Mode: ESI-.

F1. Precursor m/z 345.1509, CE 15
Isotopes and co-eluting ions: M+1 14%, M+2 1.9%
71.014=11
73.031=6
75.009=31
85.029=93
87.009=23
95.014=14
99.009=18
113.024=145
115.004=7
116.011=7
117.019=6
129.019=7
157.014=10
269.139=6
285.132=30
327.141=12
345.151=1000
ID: Mass differences fit C2H4O2 to 285.132. Formula: undetermined. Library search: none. RT 290 s.

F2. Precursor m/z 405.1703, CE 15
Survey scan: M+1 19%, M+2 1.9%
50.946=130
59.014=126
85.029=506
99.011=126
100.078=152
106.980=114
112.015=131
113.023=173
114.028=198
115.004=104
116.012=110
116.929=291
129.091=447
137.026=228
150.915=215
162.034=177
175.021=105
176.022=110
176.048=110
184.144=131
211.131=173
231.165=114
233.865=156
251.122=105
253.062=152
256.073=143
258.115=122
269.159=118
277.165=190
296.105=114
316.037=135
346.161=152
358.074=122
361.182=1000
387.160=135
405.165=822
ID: Mass differences fit H2O to 387.160, CO2 to 361.182. Formula: undetermined. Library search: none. RT 294 s.

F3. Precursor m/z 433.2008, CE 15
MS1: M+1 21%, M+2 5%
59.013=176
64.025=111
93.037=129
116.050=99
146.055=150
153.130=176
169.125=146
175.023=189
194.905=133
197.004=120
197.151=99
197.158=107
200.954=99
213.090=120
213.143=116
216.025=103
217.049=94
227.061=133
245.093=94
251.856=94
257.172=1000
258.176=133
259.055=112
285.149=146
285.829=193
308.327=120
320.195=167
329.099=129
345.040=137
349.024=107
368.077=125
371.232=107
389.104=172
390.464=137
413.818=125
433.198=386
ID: Formula: undetermined. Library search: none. RT 295 s.

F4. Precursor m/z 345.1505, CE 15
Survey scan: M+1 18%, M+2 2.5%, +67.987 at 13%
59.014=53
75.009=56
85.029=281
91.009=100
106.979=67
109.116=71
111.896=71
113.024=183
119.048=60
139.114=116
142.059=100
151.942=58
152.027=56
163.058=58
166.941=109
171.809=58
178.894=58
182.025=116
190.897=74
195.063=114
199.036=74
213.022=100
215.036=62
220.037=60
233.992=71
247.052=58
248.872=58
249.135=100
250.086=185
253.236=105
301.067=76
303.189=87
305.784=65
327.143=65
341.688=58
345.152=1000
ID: Mass differences fit H2O to 327.143. Formula: undetermined. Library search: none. RT 297 s.

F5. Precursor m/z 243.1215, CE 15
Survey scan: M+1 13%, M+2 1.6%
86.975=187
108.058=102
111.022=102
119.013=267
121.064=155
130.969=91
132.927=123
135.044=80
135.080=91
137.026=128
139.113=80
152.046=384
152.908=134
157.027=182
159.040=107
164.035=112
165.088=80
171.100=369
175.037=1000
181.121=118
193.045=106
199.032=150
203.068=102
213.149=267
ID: Tentative composition C12H19O5-. A better scan would help confirm this. Much of the strong signal is not assigned to this ion. RT 300 s.

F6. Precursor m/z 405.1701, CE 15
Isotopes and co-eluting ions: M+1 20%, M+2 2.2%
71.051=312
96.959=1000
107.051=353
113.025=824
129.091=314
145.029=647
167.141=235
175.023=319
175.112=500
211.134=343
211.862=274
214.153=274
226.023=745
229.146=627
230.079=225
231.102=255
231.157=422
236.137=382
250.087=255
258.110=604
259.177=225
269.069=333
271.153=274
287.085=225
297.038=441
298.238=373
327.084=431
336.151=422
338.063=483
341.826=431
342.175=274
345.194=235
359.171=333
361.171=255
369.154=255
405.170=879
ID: Formula: undetermined. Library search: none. RT 303 s.

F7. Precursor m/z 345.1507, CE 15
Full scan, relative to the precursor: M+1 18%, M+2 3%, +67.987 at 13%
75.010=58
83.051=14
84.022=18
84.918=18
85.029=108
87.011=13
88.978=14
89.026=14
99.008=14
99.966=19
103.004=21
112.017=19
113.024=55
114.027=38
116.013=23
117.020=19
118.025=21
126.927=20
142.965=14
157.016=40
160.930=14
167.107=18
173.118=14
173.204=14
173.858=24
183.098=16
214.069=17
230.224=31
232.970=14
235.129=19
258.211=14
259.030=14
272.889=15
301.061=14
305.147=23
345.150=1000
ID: Mass differences fit C6H10O5 to 183.098. Formula: undetermined. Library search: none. RT 305 s.

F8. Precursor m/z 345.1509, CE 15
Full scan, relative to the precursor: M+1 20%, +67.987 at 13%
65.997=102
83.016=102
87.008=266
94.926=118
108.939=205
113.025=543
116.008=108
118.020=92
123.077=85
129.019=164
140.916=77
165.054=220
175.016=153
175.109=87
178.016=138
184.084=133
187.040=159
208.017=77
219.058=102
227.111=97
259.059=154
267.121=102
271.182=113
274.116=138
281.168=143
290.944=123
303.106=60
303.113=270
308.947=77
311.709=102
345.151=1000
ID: Mass differences fit C3H6 to 303.106. Formula: undetermined. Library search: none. RT 314 s.

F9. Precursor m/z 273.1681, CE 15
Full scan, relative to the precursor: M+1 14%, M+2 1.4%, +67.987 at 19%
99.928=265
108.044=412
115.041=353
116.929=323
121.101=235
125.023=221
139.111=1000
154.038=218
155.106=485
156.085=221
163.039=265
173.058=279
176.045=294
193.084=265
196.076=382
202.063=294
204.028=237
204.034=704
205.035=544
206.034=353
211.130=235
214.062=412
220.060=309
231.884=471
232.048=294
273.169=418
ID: Tentative composition C14H25O5-. A better scan would help confirm this. Much of the strong signal is not assigned to this ion. RT 314 s.

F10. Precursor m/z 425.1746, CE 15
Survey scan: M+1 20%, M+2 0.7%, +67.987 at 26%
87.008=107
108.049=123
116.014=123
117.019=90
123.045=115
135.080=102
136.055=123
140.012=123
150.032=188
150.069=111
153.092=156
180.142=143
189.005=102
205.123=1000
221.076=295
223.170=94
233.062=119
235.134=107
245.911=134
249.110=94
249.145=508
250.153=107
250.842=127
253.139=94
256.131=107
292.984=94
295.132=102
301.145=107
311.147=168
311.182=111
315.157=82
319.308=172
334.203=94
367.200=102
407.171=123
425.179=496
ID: Mass differences fit C6H8O6 to 249.145. Formula: undetermined. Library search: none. RT 316 s.

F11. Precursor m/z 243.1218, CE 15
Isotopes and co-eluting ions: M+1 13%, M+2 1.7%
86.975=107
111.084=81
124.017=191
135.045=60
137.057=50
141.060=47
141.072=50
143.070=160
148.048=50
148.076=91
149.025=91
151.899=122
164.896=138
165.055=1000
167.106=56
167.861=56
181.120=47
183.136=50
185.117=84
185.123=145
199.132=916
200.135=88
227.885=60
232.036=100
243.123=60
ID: The ion is C12H19O5-. A better scan would help confirm this. RT 319 s.

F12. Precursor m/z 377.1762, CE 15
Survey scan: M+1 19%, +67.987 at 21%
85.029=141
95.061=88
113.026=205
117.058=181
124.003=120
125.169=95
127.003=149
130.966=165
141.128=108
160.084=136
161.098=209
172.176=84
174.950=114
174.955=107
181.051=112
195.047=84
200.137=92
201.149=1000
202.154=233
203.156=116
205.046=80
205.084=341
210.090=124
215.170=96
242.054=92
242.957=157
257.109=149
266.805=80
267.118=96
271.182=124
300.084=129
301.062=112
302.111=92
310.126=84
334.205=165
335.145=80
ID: Formula: undetermined. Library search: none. RT 327 s.

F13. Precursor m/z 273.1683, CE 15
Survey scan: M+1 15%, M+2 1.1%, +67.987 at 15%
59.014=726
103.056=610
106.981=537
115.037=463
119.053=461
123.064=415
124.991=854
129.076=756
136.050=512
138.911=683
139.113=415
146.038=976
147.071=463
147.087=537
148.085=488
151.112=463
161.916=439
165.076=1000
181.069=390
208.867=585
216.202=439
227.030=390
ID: The ion is C14H25O5-. A better scan would help confirm this. Much of the strong signal is not assigned to this ion. RT 332 s.

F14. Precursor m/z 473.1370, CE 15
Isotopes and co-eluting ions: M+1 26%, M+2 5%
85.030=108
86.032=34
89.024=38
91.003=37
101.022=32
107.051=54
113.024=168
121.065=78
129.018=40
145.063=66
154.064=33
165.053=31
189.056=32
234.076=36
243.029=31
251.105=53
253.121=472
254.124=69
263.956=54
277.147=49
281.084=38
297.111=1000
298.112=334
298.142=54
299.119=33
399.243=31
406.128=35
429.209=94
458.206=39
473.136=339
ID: Ranked ion formulas (unconfirmed): C16H30N2O10PS- 0.10. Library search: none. RT 342 s.

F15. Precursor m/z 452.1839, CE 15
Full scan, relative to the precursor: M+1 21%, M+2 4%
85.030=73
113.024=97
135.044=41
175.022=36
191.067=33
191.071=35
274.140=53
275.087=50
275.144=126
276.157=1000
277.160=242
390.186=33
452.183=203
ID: Ranked ion formulas (unconfirmed): C24H26N3O6- 0.18; C21H30N3O6S- 0.11. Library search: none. RT 358 s.

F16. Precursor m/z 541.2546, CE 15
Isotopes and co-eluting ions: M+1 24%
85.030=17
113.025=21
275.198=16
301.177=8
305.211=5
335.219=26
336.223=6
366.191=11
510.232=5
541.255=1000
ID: Ranked ion formulas (unconfirmed): C29H37N2O8- 0.17. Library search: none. RT 375 s.

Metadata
MS platform: Waters SYNAPT G2-S
